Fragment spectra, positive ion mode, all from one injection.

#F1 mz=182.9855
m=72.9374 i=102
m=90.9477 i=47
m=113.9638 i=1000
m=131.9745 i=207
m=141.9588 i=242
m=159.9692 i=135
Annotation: Likely inorganic or metal-containing ion. Confidence 0.80. Elutes at 3 s.

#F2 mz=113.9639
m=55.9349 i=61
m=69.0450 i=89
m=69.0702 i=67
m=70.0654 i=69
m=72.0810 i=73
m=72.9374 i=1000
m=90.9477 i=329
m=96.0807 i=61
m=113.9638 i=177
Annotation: Likely iron adduct ion: FeC2H4NO+. Confidence 0.97. Elutes at 3 s.

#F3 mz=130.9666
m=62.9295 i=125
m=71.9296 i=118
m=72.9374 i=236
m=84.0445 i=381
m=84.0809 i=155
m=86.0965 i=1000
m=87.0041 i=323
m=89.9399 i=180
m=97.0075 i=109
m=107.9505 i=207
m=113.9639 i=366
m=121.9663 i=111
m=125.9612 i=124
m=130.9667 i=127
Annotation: Likely iron adduct ion: FeC2H5NO2+. Confidence 0.97. Elutes at 3 s.

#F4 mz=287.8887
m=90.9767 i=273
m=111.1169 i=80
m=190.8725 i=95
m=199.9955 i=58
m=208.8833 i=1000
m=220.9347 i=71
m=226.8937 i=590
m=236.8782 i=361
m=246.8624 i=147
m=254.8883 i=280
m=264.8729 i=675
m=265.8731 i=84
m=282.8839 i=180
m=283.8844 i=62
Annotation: Likely inorganic or metal-containing ion. Confidence 0.80. Elutes at 4 s.

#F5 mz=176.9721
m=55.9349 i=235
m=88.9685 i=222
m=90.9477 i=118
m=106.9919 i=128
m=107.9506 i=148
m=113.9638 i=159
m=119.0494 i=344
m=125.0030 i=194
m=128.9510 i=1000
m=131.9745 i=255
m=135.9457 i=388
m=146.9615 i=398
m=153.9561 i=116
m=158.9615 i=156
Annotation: Likely inorganic or metal-containing ion. Confidence 0.80. Elutes at 4 s.

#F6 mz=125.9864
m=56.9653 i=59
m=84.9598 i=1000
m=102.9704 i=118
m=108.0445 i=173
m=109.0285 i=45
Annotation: Likely calcium adduct ion: CaC3H4NO2+. Confidence 0.65. Elutes at 4 s.

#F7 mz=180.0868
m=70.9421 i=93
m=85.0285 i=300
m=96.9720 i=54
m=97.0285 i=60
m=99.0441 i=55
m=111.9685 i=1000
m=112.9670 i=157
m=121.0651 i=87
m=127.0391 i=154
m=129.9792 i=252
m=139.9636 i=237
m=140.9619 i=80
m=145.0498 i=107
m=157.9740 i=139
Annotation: Tentative composition C6H14NO5+. Some main peaks are unassigned, so the spectrum may be mixed. Elutes at 5 s.

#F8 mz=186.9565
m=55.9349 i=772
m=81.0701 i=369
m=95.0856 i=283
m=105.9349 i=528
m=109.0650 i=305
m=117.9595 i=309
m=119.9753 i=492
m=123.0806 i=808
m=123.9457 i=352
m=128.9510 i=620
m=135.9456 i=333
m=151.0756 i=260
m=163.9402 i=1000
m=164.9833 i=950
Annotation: Likely inorganic or metal-containing ion. Confidence 0.80. Elutes at 5 s.

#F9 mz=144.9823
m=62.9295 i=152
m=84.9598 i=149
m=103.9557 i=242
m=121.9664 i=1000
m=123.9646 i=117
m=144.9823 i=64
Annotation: Likely inorganic or metal-containing ion. Confidence 0.80. Elutes at 5 s.

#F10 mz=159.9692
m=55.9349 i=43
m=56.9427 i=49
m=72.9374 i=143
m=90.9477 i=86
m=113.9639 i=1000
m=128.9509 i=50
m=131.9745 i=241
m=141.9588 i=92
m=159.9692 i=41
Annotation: Likely inorganic or metal-containing ion. Confidence 0.80. Elutes at 5 s.

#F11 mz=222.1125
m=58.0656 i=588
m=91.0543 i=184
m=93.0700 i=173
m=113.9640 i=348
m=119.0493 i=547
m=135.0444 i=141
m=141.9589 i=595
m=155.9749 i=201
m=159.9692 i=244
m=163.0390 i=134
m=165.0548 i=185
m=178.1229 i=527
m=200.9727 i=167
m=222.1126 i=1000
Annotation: Ion formula C12H16NO3+; adduct and structure open. Confidence 1.00. Elutes at 6 s.
Fragment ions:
58.0656 = C3H8N+
91.0543 = C7H7+
93.0700 = C7H9+
119.0493 = C8H7O+
135.0444 = C8H7O2+ loss of C4H9NO
163.0390 = C9H7O3+ loss of C3H9N
165.0548 = C9H9O3+ loss of C3H7N
178.1229 = C11H16NO+ loss of CO2
222.1126 = C12H16NO3+ precursor

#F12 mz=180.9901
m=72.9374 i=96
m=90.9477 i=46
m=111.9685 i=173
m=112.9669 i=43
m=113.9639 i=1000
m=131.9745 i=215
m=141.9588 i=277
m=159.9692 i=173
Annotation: Likely inorganic or metal-containing ion. Confidence 0.80. Elutes at 6 s.

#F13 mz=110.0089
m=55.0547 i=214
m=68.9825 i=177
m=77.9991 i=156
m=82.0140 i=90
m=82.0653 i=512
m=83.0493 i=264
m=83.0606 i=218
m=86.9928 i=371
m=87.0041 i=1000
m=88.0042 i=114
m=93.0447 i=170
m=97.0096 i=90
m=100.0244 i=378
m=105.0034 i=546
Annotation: Likely magnesium adduct ion: MgC3H4NO2+. Confidence 0.79. Elutes at 6 s.

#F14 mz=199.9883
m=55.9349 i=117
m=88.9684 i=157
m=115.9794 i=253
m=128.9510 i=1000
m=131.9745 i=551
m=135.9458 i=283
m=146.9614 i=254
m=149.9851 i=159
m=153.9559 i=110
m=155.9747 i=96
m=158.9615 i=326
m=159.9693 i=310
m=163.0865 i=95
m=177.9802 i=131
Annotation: Likely inorganic or metal-containing ion. Confidence 0.80. Elutes at 7 s.

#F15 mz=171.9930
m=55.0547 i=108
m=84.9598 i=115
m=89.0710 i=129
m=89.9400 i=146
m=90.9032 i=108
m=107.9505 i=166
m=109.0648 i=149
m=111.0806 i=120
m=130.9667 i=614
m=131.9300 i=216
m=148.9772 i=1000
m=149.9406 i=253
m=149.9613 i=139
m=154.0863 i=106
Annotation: Likely iron adduct ion: FeC4H8N2O2+. A better scan would help confirm this. Confidence 0.93. Elutes at 7 s.

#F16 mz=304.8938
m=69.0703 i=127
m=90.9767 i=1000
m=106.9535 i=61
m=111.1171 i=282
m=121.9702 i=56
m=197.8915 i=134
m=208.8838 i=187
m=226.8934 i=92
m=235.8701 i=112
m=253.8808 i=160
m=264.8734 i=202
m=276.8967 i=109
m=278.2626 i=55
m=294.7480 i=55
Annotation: Likely inorganic or metal-containing ion. Confidence 0.80. Elutes at 7 s.

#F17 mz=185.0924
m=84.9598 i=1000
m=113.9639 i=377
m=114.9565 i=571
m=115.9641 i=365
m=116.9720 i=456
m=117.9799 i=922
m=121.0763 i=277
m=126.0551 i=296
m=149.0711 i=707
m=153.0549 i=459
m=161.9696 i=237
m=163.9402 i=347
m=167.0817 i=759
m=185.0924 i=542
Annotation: Ion formula C8H13N2O3+; adduct and structure open. A better scan would help confirm this. Some main peaks are unassigned, so the spectrum may be mixed. Elutes at 8 s.

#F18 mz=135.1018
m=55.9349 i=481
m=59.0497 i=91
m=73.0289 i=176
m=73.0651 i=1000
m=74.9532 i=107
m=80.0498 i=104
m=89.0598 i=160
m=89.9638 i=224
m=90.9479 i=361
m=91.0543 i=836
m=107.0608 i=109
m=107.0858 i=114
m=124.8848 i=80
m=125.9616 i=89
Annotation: C6H15O3+; most likely C6H14O3 as [M+H]+. No structure assigned. Elutes at 9 s.

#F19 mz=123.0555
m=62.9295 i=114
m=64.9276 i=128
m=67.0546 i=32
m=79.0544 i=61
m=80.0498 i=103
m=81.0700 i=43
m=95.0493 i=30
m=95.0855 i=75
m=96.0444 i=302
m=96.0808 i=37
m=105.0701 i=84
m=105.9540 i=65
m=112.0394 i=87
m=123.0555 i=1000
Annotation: C6H7N2O+; most likely C6H6N2O as [M+H]+. No structure assigned. Elutes at 10 s.

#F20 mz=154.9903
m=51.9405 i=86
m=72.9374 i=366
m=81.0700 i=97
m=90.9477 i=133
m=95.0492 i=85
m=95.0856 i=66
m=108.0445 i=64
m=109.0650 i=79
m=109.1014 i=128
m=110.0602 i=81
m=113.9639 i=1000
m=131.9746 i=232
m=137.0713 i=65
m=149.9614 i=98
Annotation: Likely iron adduct ion: FeC4H7N2O+. Confidence 0.96. Elutes at 11 s.

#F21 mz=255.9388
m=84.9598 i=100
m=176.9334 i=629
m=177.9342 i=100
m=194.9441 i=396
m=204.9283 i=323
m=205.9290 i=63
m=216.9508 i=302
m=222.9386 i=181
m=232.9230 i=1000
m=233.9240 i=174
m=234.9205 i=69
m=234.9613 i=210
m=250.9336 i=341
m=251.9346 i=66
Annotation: Likely inorganic or metal-containing ion. Confidence 0.80. Elutes at 12 s.

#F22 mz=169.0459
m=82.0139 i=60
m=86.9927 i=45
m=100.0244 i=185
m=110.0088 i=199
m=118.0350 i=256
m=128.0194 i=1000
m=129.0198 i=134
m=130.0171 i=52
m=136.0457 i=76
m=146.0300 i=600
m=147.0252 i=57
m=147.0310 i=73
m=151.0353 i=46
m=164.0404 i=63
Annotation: Likely magnesium adduct ion: MgC5H9N2O3+. A better scan would help confirm this. Confidence 0.91. Elutes at 12 s.

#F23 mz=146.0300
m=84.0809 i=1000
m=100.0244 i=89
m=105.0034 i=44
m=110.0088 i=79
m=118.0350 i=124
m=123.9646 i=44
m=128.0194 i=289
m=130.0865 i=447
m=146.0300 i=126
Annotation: Likely magnesium adduct ion: MgC3H8NO4+. Confidence 0.67. Elutes at 13 s.

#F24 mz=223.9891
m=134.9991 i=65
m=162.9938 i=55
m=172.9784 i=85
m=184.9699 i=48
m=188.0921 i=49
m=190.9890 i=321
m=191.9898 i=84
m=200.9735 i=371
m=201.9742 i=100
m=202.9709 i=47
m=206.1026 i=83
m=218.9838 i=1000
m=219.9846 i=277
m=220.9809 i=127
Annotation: Likely metal adduct ion. Confidence 0.58. Elutes at 13 s.

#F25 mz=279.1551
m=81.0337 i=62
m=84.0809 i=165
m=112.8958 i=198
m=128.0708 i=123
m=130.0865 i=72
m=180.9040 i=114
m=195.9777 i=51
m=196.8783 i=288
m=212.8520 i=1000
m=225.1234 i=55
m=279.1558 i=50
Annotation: Ion formula C11H23N2O6+; adduct and structure open. A better scan would help confirm this. Some main peaks are unassigned, so the spectrum may be mixed. Elutes at 14 s.

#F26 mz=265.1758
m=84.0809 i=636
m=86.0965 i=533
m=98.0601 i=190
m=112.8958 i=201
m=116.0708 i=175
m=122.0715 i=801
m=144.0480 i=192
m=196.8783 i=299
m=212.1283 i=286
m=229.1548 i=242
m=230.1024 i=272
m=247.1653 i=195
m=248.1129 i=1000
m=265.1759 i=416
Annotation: Tentative composition C11H25N2O5+. A better scan would help confirm this. Confidence 0.73. Elutes at 14 s.
Ranked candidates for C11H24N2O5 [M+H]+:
NCCCCCNCC(=O)C(O)C(O)C(O)CO (in silico) (10%)
something else (90%)
Fragment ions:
84.0809 = C5H10N+
86.0965 = C5H12N+
98.0601 = C5H8NO+
116.0708 = C5H10NO2+
212.1283 = C11H18NO3+ loss of 2 H2O + NH3
229.1548 = C11H21N2O3+ loss of 2 H2O
247.1653 = C11H23N2O4+ loss of H2O
265.1759 = C11H25N2O5+ precursor

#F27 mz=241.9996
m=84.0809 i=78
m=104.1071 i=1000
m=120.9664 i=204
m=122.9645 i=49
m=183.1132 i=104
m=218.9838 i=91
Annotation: Likely inorganic or metal-containing ion. A better scan would help confirm this. Confidence 0.78. Elutes at 14 s.

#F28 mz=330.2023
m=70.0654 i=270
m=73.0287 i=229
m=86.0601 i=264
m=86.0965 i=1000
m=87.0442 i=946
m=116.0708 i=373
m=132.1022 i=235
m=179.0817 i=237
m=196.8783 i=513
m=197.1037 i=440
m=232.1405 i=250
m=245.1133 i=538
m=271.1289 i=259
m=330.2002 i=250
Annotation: Tentative composition C15H28N3O5+. Confidence 0.64. Elutes at 14 s.
Ranked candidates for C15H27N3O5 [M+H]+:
Ile-Thr-Pro, CCC(C)C(N)C(=O)NC(C(=O)N1CCCC1C(=O)O)C(C)O (17%)
Leu-Thr-Pro, CC(C)CC(N)C(=O)NC(C(=O)N1CCCC1C(=O)O)C(C)O (7%)
something else (76%)
Fragment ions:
70.0654 = C4H8N+
73.0287 = C3H5O2+
86.0601 = C4H8NO+
86.0965 = C5H12N+
87.0442 = C4H7O2+
116.0708 = C5H10NO2+
132.1022 = C6H14NO2+
179.0817 = C9H11N2O2+
245.1133 = C10H17N2O5+ loss of C5H11N
271.1289 = C12H19N2O5+ loss of C3H9N
330.2002 = C15H28N3O5+ precursor

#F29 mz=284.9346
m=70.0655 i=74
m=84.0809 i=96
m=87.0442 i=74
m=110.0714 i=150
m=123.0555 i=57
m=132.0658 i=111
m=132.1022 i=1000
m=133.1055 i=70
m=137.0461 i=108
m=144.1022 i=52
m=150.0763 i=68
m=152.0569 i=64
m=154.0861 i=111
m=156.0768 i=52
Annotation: Likely inorganic or metal-containing ion. A better scan would help confirm this. Confidence 0.78. Elutes at 15 s.

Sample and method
Organism: Homo sapiens
Acquired on: Q Exactive
Study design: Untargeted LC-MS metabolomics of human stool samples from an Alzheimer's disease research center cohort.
Sample: material: stool
Dataset: U19 Stanford ADRC Samples
Tags: metabolomics, stool samples
